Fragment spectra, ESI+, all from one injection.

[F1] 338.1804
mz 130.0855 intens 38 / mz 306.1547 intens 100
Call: Likely formula C14H27NO8 ([M+H]+, ion C14H28NO8+). A better scan would help confirm this. Confidence 0.73. Elutes at 38 s.
Peak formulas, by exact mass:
- 130.0855 C6H12NO2+
- 306.1547 C13H24NO7+ loss of CH4O

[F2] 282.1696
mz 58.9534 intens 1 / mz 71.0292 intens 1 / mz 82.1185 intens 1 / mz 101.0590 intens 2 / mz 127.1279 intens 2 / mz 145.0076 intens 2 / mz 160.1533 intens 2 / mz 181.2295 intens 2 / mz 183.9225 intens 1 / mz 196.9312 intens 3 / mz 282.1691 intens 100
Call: Ion formula probably C15H24NO4+. Elutes at 47 s.

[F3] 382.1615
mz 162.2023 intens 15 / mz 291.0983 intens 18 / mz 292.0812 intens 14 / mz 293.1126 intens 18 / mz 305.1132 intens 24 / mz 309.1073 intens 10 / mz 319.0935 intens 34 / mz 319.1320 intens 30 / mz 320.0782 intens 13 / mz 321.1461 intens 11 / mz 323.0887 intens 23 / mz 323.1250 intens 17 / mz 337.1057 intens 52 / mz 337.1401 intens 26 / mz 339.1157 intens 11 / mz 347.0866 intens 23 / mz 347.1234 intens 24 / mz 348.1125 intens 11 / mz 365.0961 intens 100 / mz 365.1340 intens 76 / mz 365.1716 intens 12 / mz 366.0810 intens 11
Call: Neutral losses: NH3 to 365.1340, H2O + NH3 to 347.1234, CH3NO to 337.1401, C3H9NO2 to 291.0983. Elutes at 54 s.

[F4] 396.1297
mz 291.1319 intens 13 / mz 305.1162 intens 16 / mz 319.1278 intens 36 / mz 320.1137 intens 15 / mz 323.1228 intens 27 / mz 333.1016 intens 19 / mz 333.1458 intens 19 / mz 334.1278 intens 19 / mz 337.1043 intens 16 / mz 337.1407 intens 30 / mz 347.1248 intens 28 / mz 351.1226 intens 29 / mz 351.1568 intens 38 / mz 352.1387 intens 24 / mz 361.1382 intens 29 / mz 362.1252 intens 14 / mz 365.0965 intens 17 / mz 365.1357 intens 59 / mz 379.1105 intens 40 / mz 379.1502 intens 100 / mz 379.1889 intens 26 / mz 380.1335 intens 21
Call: Neutral losses: CO2 to 352.1387. Elutes at 176 s.

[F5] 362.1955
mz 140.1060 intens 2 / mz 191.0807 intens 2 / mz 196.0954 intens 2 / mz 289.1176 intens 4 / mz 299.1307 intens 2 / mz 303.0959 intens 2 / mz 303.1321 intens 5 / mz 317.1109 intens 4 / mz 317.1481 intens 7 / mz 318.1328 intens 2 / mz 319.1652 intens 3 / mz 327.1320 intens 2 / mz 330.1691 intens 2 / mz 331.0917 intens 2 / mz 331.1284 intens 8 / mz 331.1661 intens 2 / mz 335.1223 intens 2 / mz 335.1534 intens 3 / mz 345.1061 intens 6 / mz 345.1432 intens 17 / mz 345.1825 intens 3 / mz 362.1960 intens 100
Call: Ion formula probably C20H28NO5+. This ion alone may not settle the call. Elutes at 186 s.

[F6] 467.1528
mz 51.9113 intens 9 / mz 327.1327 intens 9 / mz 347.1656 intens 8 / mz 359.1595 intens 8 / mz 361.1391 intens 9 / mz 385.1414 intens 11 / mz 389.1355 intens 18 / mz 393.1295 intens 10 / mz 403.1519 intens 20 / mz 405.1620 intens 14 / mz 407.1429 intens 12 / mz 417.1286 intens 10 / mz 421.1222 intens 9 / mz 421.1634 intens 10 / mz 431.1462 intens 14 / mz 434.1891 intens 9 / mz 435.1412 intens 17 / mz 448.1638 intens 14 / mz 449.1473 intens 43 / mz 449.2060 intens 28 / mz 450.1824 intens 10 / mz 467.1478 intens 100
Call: No confident match or formula. Elutes at 191 s.

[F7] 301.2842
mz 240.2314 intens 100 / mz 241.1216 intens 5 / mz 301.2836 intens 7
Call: Likely formula C17H36N2O2 ([M+H]+, ion C17H37N2O2+). Confidence 0.85. Elutes at 450 s.
Peak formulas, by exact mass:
- 240.2314 C15H30NO+ loss of C2H7NO
- 301.2836 C17H37N2O2+ precursor
Possible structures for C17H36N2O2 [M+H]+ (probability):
- lauramidopropyl dimethylamine oxide, CCCCCCCCCCCC(=O)NCCC[N+](C)(C)[O-] (49%)
- none of these (51%)

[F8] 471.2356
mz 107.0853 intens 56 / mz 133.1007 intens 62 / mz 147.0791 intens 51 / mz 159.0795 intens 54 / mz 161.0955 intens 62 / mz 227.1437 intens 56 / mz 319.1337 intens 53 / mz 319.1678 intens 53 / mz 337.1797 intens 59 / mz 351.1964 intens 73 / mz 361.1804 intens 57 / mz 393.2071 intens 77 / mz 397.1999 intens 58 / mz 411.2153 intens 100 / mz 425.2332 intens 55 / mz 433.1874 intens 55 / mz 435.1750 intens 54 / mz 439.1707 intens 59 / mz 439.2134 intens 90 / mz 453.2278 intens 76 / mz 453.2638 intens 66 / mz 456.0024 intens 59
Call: Likely formula C27H34O7 ([M+H]+, ion C27H35O7+). A better scan would help confirm this. Confidence 0.73. Elutes at 534 s.
Peak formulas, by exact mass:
- 107.0853 C8H11+
- 133.1007 C10H13+
- 147.0791 C10H11O+
- 159.0795 C11H11O+
- 161.0955 C11H13O+
- 319.1678 C22H23O2+
- 337.1797 C22H25O3+
- 397.1999 C24H29O5+ loss of C3H6O2
- 411.2153 C25H31O5+ loss of C2H4O2
Possible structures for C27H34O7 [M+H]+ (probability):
- Methyl angolensate, C=C1C2CCC3(C)C(c4ccoc4)OC(=O)CC13OC1CC(=O)C(C)(C)C(CC(=O)OC)C12C (22%)
- none of these (78%)

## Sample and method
Source given for the study: environmental samples
Instrument: Q Exactive
Material: deep seawater dissolved organic matter
Setting: California Current Ecosystem, deep water (>500 m)
Project: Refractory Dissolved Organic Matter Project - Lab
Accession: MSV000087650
